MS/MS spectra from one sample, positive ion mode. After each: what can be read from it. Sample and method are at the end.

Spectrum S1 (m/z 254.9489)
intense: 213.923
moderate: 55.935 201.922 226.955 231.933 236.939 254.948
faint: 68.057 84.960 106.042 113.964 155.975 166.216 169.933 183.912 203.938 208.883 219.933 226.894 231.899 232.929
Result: Likely iron adduct ion: FeC4H9NO6S+. Retention 12.3 min.

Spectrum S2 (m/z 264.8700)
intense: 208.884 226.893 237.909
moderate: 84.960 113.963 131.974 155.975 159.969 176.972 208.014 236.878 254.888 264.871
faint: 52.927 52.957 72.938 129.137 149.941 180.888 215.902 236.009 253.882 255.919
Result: Reads as inorganic or metal-containing ion. Retention 12.3 min.

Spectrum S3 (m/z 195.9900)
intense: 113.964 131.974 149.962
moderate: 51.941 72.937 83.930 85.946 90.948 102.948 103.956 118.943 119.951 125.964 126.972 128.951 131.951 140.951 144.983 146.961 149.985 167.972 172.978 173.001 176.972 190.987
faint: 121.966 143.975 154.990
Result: Reads as inorganic or metal-containing ion. Retention 12.3 min.

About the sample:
Species: Homo sapiens
MS platform: Q Exactive
Sample metadata: material: saliva; extract: 80% methanol; time: 16:00 h
Project: SEED - Saliva Dataset
Accession: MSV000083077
